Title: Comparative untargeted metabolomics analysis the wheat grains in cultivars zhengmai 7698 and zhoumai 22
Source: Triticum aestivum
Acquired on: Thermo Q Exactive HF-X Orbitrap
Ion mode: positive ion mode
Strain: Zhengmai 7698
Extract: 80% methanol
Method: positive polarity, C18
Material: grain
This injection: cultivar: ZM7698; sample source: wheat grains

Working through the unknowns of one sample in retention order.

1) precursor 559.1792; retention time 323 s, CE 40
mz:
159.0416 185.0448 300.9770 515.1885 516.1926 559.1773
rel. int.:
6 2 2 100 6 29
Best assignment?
Likely formula C26H32O12 ([M+Na]+, ion C26H32NaO12+).
Peak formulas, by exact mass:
- 159.0416 C8H8NaO2+
- 515.1885 C25H32NaO10+ (CO2 lost)
- 559.1773 C26H32NaO12+ (precursor)

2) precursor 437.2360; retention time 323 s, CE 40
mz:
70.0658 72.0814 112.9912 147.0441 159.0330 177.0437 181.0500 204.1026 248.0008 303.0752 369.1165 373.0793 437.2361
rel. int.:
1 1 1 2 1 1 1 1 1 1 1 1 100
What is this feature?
By mass alone: 72.0814 C4H10N+, 70.0658 C4H8N+. Commonly read as 70.0658 (proline immonium), though other structures fit. No confident formula. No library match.

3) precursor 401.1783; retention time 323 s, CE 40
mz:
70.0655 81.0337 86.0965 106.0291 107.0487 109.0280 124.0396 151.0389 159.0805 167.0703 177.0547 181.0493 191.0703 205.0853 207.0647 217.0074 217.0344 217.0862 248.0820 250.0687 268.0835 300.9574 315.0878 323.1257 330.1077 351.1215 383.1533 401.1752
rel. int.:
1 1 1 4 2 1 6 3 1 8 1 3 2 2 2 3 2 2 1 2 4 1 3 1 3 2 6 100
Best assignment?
By mass alone: 124.0396 C6H6NO2+, 86.0965 C5H12N+, 81.0337 C5H5O+, 70.0655 C4H8N+. Commonly read as 70.0655 (proline immonium), though other structures fit. No confident formula. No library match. The spectrum may be mixed.

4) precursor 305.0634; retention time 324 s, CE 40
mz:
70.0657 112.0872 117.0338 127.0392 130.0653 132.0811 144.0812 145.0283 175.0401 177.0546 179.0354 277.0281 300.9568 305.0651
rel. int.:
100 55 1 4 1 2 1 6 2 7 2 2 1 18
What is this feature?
By mass alone: 112.0872 C5H10N3+, 70.0657 C4H8N+. Commonly read as 70.0657 (proline immonium), though other structures fit. No confident formula. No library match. The spectrum may be mixed.

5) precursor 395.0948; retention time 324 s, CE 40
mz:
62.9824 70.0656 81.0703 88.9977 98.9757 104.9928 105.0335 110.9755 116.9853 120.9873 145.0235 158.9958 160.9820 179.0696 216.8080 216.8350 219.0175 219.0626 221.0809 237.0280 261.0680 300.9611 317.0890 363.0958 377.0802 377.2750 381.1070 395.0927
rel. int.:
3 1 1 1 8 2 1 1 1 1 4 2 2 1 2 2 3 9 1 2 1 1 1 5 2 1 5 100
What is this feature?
Precursor loses C6H8O6 to 219.0626. By mass alone: 81.0703 C6H9+, 70.0656 C4H8N+. No confident formula. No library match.

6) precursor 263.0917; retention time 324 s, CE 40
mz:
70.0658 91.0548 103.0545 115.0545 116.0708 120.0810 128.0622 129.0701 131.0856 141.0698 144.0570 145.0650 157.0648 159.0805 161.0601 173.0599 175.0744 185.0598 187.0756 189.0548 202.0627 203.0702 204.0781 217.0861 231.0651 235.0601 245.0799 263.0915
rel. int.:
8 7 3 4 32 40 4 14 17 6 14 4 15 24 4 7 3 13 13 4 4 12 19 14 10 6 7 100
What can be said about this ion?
Precursor loses CH2O2 to 217.0861. By mass alone: 141.0698 C11H9+, 131.0856 C10H11+, 129.0701 C10H9+, 120.0810 C8H10N+, 116.0708 C5H10NO2+, 115.0545 C9H7+, 103.0545 C8H7+, 91.0548 C7H7+, 70.0658 C4H8N+. Commonly read as 120.0810 (phenylalanine immonium), 91.0548 (benzyl or tropylium), 70.0658 (proline immonium), though other structures fit. No confident formula. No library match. The spectrum may be mixed.

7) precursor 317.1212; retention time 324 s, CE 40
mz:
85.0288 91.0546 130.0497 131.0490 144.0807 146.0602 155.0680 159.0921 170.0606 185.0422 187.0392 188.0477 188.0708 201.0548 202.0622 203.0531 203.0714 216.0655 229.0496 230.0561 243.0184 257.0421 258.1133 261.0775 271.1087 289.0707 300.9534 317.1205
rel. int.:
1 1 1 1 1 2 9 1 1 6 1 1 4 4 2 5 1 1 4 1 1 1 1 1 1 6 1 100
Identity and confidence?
Ion formula probably C12H22NaO8+.

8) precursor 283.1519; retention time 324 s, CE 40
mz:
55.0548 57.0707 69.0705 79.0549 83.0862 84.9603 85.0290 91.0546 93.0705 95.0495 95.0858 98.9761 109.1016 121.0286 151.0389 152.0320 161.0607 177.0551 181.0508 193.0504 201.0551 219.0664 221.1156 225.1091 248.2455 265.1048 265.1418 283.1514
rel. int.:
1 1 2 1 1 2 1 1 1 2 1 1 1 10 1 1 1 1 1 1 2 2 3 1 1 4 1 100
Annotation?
By mass alone: 109.1016 C8H13+, 95.0858 C7H11+, 93.0705 C7H9+, 91.0546 C7H7+, 85.0290 C4H5O2+, 83.0862 C6H11+, 79.0549 C6H7+, 69.0705 C5H9+, 57.0707 C4H9+, 55.0548 C4H7+. No confident formula. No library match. The spectrum may be mixed.
